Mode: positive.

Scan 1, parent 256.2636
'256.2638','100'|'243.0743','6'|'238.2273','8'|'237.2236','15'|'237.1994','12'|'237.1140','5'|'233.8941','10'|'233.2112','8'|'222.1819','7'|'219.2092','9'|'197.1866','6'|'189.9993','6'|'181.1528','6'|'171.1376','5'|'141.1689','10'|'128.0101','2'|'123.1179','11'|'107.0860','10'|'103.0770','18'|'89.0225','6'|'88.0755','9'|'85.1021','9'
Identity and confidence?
Tentative composition C16H34NO+. RT 7.1 min.

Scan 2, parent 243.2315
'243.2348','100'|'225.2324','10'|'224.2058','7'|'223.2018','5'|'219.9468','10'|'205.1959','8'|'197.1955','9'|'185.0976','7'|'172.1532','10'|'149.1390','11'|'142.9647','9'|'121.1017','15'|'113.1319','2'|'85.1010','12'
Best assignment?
Low-mass fragments fit 113.1319 C8H17+, 85.1010 C6H13+. No formula scored well. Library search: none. RT 7.1 min.

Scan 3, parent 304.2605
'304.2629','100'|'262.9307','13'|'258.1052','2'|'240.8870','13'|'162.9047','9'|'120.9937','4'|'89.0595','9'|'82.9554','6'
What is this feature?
The ion is C18H35NNaO+. Another ion of the same compound would help confirm this. RT 7.2 min.

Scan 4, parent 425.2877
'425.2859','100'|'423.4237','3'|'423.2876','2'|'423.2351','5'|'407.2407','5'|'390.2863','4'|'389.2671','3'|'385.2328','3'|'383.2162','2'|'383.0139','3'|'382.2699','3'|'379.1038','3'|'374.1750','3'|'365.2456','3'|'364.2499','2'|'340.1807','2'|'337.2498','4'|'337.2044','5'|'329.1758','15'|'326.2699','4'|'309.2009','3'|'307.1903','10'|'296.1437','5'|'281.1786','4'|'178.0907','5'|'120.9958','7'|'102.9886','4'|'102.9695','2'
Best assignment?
Tentative composition C22H42NaO6+. Another ion of the same compound would help confirm this. RT 7.2 min.

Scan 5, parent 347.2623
'345.2541','5'|'345.1893','12'|'331.3702','8'|'331.3044','7'|'313.2733','7' C19H37O3+|'307.2109','8'|'305.8131','6'|'292.2336','6'|'292.2041','13'|'291.1975','59' C15H31O3S+|'267.1763','9' C16H27OS+|'257.9016','9'|'178.9968','7'|'177.0618','16'|'169.2033','10'|'160.0402','4'|'159.0451','9'|'131.1173','5'|'131.0508','6'|'123.0273','10' C7H7S+|'123.0091','6'|'120.0781','10'|'113.0425','16' C6H9S+|'109.0157','9'|'106.9981','7'|'104.9994','100' C3H5O2S+|'97.1022','9' C7H13+
What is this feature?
Tentative composition C19H39O3S+. (p = 0.55). RT 7.1 min.
Candidates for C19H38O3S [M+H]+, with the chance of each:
tert-butyl 3-dodecylsulfinylpropanoate, CCCCCCCCCCCCS(=O)CCC(=O)OC(C)(C)C, p=13%
not listed, p=87%

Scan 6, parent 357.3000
'357.2972','12' precursor|'355.3382','8'|'355.2531','13'|'341.2220','13'|'340.2934','12'|'339.2897','59' C21H39O3+|'338.7796','8'|'332.3057','11'|'314.2956','10'|'287.2693','8'|'283.2593','18'|'266.2511','15'|'265.2511','100' C18H33O+|'259.2307','7'|'247.2402','54' C18H31+|'213.1873','7'|'195.2094','8' C14H27+|'157.1189','11'|'149.1307','7'|'144.1067','7'|'139.1074','9'|'127.1053','8'|'121.1017','15' C9H13+|'110.8829','10'|'109.1025','7'|'97.1010','7' C7H13+|'95.0844','8' C7H11+|'81.0681','8'
Which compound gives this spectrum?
C21H41O4+; most likely C21H40O4 as [M+H]+. No structure assigned. Likely class: Glycerolipids. (p = 0.74). RT 7.3 min.

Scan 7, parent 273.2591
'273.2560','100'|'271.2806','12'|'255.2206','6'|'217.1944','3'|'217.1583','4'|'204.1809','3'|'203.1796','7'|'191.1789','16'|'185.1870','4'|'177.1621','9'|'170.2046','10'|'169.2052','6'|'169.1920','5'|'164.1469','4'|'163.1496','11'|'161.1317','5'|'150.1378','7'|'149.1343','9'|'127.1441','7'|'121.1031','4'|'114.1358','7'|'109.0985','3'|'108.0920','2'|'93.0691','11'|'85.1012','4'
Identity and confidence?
Tentative composition C20H33+. RT 7.4 min.

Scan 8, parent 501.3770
'499.3623','7'|'499.2722','11'|'487.3633','6' C23H47N6O5+|'484.6923','5'|'471.3532','10'|'470.3578','20' C23H46N6O4+•|'469.3494','100' C23H45N6O4+|'455.2961','7'|'445.2568','5'|'439.3242','6'|'437.3289','5'|'394.3095','18'|'393.2960','82'|'363.2855','7' C18H39N2O5+|'315.1792','7'|'284.1501','6' C14H22NO5+|'283.1527','21' C15H23O5+|'239.1235','19' C9H15N6O2+|'235.0055','6'|'209.1138','5'|'207.1005','9' C12H15O3+|'179.9986','6'|'179.1071','7' C11H15O2+|'177.0934','7'|'171.9816','5'|'166.0176','5'|'163.0724','59' C6H7N6+|'99.1184','6'
What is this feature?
Tentative composition C24H49N6O5+. (p = 0.51). RT 7.4 min.

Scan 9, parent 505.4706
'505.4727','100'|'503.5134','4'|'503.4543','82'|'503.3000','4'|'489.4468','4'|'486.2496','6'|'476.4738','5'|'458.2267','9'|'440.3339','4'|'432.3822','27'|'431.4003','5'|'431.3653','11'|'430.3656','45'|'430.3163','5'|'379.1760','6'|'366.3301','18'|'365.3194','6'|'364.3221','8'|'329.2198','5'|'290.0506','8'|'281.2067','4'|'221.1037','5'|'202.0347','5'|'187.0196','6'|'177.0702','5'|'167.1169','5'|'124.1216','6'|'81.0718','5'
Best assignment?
Tentative formulas, best first: C32H61N2O2+ (37% of fragment height). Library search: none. RT 7.1 min.

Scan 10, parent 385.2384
'385.2387','35' precursor|'330.1816','19' C20H26O4+•|'329.1752','100' C20H25O4+|'100.0744','4'
Identity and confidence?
Tentative composition C24H33O4+. (p = 0.67). RT 7.5 min.

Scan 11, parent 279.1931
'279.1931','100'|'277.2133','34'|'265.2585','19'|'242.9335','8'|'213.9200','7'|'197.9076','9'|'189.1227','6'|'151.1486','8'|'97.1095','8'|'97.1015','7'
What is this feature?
Low-mass fragments fit 151.1486 C11H19+, 97.1015 C7H13+. No formula scored well. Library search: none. RT 7.3 min.

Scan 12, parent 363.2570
'361.2804','5'|'347.2818','5'|'345.2729','7'|'326.2516','6'|'308.1962','9'|'308.1480','7'|'307.1910','81'|'304.2588','8'|'293.2866','7'|'289.2119','7'|'289.1854','14'|'263.2378','8' C18H31O+|'259.2393','11'|'235.2477','7'|'219.8622','7'|'209.1204','4' C9H21O3S+|'177.0936','10' C8H17O2S+|'177.0539','12'|'169.1992','7'|'168.1863','8'|'139.0063','28' C3H7O4S+|'128.1551','11'|'120.9952','100' C3H5O3S+|'111.1106','12'|'102.9852','62' C3H3O2S+|'100.1178','6'|'95.1302','8'|'85.0642','8' C5H9O+
Annotation?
C19H39O4S+; most likely C19H38O4S as [M+H]+. No structure assigned. A better scan would help confirm this. (p = 0.81). RT 7.3 min.

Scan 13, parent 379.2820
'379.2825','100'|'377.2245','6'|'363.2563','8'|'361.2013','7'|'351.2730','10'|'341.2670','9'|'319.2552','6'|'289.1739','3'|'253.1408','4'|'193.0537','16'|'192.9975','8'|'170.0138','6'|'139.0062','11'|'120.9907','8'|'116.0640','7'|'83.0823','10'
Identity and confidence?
The ion is C21H40NaO4+. Another ion of the same compound would help confirm this. RT 7.3 min.

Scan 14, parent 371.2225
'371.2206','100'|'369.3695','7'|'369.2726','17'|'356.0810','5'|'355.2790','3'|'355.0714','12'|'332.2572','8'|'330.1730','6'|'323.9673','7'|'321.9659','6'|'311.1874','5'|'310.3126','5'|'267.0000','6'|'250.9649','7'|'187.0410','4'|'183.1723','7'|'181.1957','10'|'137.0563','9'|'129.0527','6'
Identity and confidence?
Tentative composition C23H31O4+. A better scan would help confirm this. RT 7.5 min.

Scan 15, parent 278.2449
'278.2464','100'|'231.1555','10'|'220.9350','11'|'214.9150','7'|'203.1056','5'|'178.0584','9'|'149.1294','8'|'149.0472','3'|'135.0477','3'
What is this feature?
Tentative composition C16H33NNaO+. Another ion of the same compound would help confirm this. RT 7.1 min.

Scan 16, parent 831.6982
'831.6859','52' precursor|'828.7027','5'|'447.3496','4'|'402.1670','5'|'286.9994','5'|'185.0780','8'|'184.0725','100' C5H15NO4P+|'86.0947','5'
What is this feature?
Tentative composition C47H96N2O7P+. RT 7.1 min.

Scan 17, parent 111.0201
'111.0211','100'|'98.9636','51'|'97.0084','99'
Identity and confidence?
Tentative composition C2H8O3P+. A better scan would help confirm this. RT 7.4 min.

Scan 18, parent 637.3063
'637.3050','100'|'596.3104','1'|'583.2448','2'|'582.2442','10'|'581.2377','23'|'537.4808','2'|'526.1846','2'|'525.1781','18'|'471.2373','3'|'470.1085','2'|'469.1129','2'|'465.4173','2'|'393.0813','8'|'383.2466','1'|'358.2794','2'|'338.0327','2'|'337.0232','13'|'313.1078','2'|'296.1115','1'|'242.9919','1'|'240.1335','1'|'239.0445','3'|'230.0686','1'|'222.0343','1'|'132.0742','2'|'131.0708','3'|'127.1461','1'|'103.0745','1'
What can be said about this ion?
Tentative composition C33H51O8P2+. RT 7.4 min.

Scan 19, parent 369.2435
'369.2446','100' precursor|'367.1771','3'|'354.1992','5'|'346.2276','6'|'325.8508','6'|'324.2601','7'|'314.2296','4'|'314.1789','11'|'313.2790','2'|'313.1804','58' C15H30NaO3S+|'308.2635','3'|'307.2300','4' C16H35O3S+|'299.2168','5'|'284.3154','4'|'280.2472','5'|'279.0931','4'|'269.8311','5'|'263.1949','7'|'260.2242','6'|'205.0639','5'|'184.1196','5'|'125.1307','4'|'90.9799','4'|'83.0137','6' C4H3O2+
Identity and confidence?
Tentative composition C19H38NaO3S+. Another ion of the same compound would help confirm this. (p = 0.72). RT 7.1 min.

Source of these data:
Organism or sample type: Homo sapiens
Instrument: maXis
Study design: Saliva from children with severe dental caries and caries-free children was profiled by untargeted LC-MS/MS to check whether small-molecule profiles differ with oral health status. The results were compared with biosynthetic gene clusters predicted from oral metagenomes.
Run details: material: saliva; clinical group: severe dental caries; dentition stage: Mixed; extract: methanol-water (4:1); method: C18 reverse phase, ESI positive, maXis
Project: Children Saliva
